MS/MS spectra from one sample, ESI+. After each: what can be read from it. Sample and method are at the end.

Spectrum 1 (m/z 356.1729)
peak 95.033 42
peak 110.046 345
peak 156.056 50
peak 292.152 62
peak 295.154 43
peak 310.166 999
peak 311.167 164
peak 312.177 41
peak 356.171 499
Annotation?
Losses from the precursor: CH2O2 to 310.166. Formula: undetermined. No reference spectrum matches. Retention 0.9 min.

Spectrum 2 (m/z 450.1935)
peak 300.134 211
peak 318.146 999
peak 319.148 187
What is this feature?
Formula candidates: C18H32N3O8S+ (100% of fragment height). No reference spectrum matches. Retention 2.7 min.

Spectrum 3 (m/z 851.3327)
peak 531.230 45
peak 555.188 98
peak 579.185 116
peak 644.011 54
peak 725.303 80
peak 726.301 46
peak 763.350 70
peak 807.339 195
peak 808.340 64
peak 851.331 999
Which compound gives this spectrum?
Best ion formula, uncertain: C39H56NaO19+. (p = 0.63). Retention 2.7 min.
Annotated peaks: 851.331 = C39H56NaO19+ precursor | 807.339 = C38H56NaO17+ | 555.188 = C20H36NaO16+ | 531.230 = C21H39O15+

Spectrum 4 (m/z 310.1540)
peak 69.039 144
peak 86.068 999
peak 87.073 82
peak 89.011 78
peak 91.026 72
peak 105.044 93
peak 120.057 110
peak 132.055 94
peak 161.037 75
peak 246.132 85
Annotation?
Low-mass fragments fit 132.055 C7H6N3+, 105.044 C6H5N2+. Formula: undetermined. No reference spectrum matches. Retention 2.9 min.

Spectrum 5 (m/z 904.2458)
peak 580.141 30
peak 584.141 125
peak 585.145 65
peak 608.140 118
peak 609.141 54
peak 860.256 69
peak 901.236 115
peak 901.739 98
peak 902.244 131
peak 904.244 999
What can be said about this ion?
Losses from the precursor: CO2 to 860.256, C12H20O10 to 580.141. Formula: undetermined. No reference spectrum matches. Retention 2.9 min.

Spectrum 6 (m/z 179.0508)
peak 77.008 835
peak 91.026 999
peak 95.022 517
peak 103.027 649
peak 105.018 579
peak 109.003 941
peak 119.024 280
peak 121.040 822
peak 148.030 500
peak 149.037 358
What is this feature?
Formula: undetermined. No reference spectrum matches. Retention 3.1 min.

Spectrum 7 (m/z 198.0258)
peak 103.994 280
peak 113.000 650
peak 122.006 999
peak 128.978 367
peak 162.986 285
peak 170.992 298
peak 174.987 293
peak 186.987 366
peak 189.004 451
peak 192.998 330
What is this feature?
Formula: undetermined. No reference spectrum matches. Retention 3.2 min.

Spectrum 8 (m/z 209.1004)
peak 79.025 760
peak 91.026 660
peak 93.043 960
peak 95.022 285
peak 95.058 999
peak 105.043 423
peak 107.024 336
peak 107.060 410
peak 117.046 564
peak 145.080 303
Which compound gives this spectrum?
Formula: undetermined. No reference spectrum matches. Retention 3.5 min.

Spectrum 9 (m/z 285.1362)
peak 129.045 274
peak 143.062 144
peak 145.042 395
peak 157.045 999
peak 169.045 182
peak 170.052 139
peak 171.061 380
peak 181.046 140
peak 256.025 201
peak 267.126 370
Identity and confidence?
Losses from the precursor: H2O to 267.126. Formula: undetermined. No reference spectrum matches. Retention 3.5 min.

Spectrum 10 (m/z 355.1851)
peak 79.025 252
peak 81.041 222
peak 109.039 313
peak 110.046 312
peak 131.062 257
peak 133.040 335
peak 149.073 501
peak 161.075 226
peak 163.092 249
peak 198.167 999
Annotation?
Low-mass fragments fit 109.039 C5H5N2O+. Formula: undetermined. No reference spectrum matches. Retention 3.7 min.

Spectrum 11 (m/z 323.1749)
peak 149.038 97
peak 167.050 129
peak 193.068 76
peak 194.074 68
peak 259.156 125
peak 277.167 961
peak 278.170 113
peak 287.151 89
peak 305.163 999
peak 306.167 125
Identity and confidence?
Best ion formula, uncertain: C20H23N2O2+. Possibly formed in the source. (p = 0.53). Retention 3.7 min.
Annotated peaks: 305.163 = C20H21N2O+ | 259.156 = C16H21NO2+• | 167.050 = C12H7O+

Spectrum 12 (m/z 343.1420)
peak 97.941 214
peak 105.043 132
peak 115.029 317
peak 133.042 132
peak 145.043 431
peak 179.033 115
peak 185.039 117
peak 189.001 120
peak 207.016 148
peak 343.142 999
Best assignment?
Formula: undetermined. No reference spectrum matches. Retention 3.8 min.

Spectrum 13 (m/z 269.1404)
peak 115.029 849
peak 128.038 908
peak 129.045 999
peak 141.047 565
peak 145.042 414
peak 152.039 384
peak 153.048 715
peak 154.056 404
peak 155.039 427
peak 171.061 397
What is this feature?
Formula: undetermined. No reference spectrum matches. Retention 4.0 min.

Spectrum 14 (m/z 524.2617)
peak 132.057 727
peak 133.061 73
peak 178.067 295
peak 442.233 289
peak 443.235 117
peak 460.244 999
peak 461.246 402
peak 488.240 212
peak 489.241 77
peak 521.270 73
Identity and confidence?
Losses from the precursor: 2 H2O to 488.240, CH2O2 + H2O to 460.244. Formula: undetermined. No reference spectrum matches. Retention 4.1 min.

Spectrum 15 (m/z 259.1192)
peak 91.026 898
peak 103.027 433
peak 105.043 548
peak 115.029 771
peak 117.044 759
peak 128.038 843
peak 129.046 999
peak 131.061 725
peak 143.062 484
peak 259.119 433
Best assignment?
Low-mass fragments fit 117.044 C7H5N2+. Formula: undetermined. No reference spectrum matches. Retention 4.1 min.

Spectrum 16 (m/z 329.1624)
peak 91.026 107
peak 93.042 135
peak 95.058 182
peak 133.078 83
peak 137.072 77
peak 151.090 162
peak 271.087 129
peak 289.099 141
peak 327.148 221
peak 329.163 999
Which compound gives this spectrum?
Formula: undetermined. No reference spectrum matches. Retention 4.2 min.

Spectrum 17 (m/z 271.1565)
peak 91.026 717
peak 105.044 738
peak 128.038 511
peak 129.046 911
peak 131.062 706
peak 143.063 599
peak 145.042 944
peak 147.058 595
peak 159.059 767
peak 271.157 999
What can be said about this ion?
Low-mass fragments fit 105.044 C6H5N2+. Formula: undetermined. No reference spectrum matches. Retention 4.2 min.

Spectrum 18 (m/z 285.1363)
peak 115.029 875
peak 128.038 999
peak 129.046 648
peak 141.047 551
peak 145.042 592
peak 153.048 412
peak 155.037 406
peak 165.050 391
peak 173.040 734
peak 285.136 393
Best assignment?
Formula: undetermined. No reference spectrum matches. Retention 4.2 min.

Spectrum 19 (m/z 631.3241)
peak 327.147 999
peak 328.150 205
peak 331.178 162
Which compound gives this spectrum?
Formula candidates: C33H47N2O10+ (100% of fragment height). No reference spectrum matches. Retention 4.4 min.

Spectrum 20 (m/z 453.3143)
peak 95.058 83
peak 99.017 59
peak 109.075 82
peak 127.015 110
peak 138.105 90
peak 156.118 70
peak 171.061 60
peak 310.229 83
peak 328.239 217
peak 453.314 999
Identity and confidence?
Low-mass fragments fit 109.075 C6H9N2+. Formula: undetermined. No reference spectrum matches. Retention 4.4 min.

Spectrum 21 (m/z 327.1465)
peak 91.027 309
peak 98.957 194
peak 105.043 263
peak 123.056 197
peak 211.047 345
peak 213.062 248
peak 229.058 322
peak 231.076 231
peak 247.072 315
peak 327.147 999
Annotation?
Formula: undetermined. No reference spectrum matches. Retention 4.4 min.

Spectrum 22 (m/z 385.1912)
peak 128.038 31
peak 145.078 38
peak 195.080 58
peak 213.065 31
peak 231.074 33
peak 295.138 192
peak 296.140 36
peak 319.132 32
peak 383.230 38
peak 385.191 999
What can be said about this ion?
Formula: undetermined. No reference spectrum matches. Retention 4.4 min.

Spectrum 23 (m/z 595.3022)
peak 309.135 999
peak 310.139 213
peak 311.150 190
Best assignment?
Formula candidates: C33H43N2O8+ (100% of fragment height). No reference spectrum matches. Retention 5.0 min.

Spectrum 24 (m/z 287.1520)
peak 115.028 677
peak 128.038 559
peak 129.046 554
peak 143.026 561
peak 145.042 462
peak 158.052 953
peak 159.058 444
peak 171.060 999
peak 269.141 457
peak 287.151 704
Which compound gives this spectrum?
Losses from the precursor: H2O to 269.141. Formula: undetermined. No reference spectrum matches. Retention 5.0 min.

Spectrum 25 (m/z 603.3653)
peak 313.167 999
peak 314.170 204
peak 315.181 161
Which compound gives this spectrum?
Formula candidates: C33H51N2O8+ (94% of fragment height). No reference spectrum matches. Retention 5.1 min.

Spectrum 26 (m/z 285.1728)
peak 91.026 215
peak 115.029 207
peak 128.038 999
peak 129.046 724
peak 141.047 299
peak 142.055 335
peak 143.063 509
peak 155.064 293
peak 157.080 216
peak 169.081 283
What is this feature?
Formula candidates: C14H26N2O2P+ (55% of fragment height). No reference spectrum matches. Retention 5.3 min.

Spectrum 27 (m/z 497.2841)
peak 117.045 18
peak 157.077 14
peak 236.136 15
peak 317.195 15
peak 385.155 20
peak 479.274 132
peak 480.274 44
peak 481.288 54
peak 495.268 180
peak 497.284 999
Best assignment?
Losses from the precursor: H2O to 479.274. Low-mass fragments fit 117.045 C7H5N2+. Formula: undetermined. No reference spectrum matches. Retention 5.3 min.

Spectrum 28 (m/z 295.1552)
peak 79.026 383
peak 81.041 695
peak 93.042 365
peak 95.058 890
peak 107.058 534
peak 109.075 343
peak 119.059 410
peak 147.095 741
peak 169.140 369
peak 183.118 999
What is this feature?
Formula: undetermined. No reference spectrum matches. Retention 5.4 min.

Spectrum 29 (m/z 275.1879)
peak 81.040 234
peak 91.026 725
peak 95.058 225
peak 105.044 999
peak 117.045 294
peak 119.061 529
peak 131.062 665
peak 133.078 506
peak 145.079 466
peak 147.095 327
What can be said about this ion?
Low-mass fragments fit 119.061 C7H7N2+, 117.045 C7H5N2+. Formula: undetermined. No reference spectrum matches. Retention 5.4 min.

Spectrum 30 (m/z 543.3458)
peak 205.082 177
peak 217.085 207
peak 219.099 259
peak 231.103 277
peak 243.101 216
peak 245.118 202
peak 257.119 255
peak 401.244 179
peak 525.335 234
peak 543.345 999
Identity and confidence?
Losses from the precursor: H2O to 525.335. Formula: undetermined. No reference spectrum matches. Retention 6.6 min.

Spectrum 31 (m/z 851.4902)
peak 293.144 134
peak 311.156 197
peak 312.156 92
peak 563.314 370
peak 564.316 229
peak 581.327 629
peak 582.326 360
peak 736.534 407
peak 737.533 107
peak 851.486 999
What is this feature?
Best ion formula, uncertain: C43H68N6NaO10+. (p = 0.64). Retention 6.9 min.
Annotated peaks: 851.486 = C43H68N6NaO10+ precursor | 293.144 = C8H22N4NaO6+

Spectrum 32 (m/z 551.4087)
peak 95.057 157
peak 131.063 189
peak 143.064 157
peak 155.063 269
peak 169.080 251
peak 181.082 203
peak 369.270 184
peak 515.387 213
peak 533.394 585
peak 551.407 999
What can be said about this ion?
Losses from the precursor: 2 H2O to 515.387. Formula: undetermined. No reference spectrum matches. Retention 7.2 min.

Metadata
Organism: Hydnum umbilicatum
Instrument: impact HD
Setting: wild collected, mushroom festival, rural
Material: mushroom fruiting body tissue
Extract: methanol
Project: Mount Pisgah Mushrooms 2019 Samples
